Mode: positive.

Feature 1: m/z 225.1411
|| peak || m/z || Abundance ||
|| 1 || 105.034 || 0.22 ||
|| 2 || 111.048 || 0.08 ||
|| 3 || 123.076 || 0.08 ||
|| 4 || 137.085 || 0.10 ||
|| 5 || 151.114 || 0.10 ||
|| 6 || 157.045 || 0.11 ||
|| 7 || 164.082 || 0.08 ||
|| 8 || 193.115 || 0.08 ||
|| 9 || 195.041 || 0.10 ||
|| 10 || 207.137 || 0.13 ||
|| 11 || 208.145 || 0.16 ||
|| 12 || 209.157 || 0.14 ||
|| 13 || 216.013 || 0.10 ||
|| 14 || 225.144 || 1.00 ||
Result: Mass differences fit CH4O to 193.115. No confident formula. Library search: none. RT = 3.1 min

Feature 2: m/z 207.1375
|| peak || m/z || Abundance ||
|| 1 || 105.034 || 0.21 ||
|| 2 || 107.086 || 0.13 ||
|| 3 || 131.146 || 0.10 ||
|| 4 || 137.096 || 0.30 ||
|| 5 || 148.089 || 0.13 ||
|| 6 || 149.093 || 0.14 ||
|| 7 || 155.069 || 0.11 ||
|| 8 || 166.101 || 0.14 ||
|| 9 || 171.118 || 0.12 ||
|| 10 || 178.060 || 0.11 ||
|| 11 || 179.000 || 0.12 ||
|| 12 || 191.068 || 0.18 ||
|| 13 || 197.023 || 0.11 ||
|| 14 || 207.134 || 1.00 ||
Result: Low-mass fragments fit 107.086 C8H11+. No confident formula. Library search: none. RT = 3.5 min

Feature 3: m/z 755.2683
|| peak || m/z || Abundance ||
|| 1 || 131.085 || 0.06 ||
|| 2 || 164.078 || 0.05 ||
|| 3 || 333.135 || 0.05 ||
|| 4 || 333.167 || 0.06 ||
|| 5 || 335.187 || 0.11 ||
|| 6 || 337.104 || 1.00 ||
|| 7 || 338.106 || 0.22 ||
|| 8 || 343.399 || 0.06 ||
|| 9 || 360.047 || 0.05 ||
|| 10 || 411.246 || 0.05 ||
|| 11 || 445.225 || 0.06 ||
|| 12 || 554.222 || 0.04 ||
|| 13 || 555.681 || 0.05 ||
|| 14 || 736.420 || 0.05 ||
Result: Ion formula probably C40H44NaO13+. RT = 3.6 min.
Candidates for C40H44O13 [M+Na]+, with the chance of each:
COc1cccc2oc3c4c(cc(OC)c3c(=O)c12)OC(C)(C)C(OC(=O)C12CCC(C)(C(=O)O1)C2(C)C)C4OC(=O)C12CCC(C)(C(=O)O1)C2(C)C 10%
COc1ccc2oc3c4c(cc(OC)c3c(=O)c2c1)OC(C)(C)C(OC(=O)C12CCC(C)(C(=O)O1)C2(C)C)C4OC(=O)C12CCC(C)(C(=O)O1)C2(C)C 9%
COc1cccc2c(=O)c3c(OC)cc4c(c3oc12)C(OC(=O)C12CCC(C)(C(=O)O1)C2(C)C)C(OC(=O)C12CCC(C)(C(=O)O1)C2(C)C)C(C)(C)O4 6%
COc1ccc2c(=O)c3c(OC)cc4c(c3oc2c1)C(OC(=O)C12CCC(C)(C(=O)O1)C2(C)C)C(OC(=O)C12CCC(C)(C(=O)O1)C2(C)C)C(C)(C)O4 4%
something else 71%
Assigned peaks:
131.085 = C10H11+
333.167 = C17H26NaO5+
337.104 = C18H18NaO5+

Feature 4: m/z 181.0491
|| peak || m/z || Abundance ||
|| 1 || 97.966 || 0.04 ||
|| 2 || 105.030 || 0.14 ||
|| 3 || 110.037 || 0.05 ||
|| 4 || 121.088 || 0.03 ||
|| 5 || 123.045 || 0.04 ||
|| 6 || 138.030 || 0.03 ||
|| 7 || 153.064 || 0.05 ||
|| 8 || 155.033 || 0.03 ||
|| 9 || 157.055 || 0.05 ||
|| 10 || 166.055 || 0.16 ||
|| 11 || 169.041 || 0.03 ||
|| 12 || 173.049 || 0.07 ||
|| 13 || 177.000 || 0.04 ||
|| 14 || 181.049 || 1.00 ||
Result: Ion formula probably C9H9O4+. This scan alone may not settle the call. RT = 4.0 min

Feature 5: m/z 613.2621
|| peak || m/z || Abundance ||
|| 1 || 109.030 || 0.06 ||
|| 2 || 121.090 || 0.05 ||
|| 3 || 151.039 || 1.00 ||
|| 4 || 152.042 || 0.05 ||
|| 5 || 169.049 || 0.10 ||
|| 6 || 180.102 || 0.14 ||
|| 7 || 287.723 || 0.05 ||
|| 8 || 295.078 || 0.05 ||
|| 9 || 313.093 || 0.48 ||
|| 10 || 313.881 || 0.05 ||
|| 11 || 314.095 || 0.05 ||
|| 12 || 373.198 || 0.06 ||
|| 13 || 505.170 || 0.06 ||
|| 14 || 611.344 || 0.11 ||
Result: Ion formula probably C31H42NaO11+. RT = 4.0 min.
Assigned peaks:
151.039 = C8H7O3+
169.049 = C8H9O4+
295.078 = C12H16NaO7+
313.093 = C14H17O8+
373.198 = C20H30NaO5+

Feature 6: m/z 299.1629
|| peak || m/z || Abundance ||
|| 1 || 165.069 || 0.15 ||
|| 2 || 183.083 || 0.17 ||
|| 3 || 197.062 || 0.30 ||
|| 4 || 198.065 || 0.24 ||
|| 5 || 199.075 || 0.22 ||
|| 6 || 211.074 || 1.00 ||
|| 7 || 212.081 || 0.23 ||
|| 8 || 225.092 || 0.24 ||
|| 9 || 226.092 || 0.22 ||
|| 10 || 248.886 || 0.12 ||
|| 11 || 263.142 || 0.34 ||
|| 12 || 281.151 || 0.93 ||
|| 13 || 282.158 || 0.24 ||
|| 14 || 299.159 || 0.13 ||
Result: Ion formula probably C19H23O3+. Another ion of the same compound would help confirm this. RT = 4.4 min

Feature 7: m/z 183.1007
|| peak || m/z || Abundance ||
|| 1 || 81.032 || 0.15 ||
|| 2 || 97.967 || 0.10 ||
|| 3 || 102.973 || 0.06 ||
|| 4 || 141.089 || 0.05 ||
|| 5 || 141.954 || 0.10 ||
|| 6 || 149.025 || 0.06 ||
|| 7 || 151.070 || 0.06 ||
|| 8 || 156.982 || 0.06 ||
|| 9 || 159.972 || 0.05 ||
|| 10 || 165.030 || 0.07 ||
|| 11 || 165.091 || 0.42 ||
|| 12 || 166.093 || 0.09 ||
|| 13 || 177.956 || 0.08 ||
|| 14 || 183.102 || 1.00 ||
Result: Ion formula probably C10H15O3+. May be an in-source fragment. RT = 4.5 min

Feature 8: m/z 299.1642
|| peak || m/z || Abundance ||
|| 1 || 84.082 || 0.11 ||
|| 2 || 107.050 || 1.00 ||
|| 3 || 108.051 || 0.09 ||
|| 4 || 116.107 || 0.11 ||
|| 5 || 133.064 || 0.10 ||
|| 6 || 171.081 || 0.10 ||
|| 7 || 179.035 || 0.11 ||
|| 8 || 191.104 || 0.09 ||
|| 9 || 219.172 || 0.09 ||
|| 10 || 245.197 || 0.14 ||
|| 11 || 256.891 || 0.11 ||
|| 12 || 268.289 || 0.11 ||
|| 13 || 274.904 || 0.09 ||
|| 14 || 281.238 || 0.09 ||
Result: Low-mass fragments fit 107.050 C7H7O+. No confident formula. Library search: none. RT = 4.9 min

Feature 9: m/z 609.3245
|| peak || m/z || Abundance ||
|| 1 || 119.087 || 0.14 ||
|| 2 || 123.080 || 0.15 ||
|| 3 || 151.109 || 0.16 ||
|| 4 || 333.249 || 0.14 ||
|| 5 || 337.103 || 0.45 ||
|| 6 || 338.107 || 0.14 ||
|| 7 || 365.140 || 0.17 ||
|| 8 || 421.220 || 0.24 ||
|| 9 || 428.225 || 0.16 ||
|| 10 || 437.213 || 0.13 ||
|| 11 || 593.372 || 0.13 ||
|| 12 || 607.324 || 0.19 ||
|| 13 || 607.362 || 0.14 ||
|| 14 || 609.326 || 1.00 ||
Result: Ion formula probably C30H50NaO11+. Another ion of the same compound would help confirm this. RT = 5.4 min

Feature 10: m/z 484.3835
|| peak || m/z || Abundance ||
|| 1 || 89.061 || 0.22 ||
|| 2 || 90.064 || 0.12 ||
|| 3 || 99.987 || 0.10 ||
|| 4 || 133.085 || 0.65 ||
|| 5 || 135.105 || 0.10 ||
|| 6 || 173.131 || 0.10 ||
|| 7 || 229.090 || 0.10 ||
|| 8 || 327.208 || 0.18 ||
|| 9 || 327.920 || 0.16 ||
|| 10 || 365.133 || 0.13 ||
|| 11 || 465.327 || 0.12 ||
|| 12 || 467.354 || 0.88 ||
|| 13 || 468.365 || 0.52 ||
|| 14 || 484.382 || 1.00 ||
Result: The ion is C24H54NO8+. This scan alone may not settle the call. RT = 5.6 min

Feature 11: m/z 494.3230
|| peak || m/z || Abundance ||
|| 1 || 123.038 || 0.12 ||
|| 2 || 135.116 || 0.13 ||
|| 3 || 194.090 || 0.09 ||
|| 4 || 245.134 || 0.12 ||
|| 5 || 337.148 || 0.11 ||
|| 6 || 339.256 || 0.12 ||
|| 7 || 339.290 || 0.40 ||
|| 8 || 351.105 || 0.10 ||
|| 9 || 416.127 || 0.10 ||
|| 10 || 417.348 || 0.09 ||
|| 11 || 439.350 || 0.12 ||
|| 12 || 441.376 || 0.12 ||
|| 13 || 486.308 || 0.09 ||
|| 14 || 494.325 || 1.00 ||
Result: Low-mass fragments fit 135.116 C10H15+. No confident formula. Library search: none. RT = 5.9 min

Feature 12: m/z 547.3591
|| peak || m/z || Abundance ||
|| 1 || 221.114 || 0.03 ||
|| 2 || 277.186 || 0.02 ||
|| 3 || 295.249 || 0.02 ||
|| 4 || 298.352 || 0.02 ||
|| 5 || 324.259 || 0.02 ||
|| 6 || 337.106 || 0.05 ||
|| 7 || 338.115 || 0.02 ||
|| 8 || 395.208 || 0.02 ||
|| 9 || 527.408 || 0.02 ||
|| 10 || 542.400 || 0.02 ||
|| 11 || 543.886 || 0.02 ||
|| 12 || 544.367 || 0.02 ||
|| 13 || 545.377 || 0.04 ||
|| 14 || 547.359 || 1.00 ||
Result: Ion formula probably C30H52NaO7+. Another ion of the same compound would help confirm this. RT = 7.9 min

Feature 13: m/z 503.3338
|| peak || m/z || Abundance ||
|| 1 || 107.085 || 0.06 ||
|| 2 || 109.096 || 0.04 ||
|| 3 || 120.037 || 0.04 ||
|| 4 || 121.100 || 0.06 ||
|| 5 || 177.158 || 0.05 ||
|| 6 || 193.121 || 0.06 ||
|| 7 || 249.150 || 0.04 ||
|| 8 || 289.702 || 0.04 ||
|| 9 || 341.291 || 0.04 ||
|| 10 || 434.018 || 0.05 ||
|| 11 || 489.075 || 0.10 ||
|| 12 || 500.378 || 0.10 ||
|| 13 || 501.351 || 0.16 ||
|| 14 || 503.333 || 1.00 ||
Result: Low-mass fragments fit 107.085 C8H11+. No confident formula. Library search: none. RT = 7.9 min

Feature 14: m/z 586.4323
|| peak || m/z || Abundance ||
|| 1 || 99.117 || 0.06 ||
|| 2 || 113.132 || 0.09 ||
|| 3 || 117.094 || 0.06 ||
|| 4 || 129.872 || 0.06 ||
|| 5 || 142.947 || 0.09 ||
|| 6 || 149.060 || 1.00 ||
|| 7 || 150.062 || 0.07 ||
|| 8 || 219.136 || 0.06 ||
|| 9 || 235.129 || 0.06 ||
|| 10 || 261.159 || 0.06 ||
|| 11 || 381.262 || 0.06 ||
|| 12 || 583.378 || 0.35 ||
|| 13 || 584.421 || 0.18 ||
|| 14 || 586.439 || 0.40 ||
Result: Low-mass fragments fit 113.132 C8H17+, 99.117 C7H15+. No confident formula. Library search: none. RT = 7.9 min

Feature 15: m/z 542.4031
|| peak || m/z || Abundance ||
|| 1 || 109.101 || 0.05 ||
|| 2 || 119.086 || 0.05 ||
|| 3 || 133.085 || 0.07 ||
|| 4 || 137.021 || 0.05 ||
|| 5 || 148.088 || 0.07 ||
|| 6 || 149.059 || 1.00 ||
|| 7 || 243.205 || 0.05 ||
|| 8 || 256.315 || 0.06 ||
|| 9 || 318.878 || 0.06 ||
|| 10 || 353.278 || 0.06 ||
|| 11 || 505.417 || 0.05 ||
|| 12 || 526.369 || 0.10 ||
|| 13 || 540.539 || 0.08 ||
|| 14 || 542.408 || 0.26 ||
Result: Ion formula probably C30H56NO7+. This scan alone may not settle the call. RT = 8.0 min.
Assigned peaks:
109.101 = C8H13+
149.059 = C9H9O2+
542.408 = C30H56NO7+ precursor

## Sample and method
Source: Homo sapiens
Instrument: maXis
Study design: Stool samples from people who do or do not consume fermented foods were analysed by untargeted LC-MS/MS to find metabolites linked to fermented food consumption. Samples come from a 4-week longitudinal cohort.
Material: feces
Title: Danone fermentation study
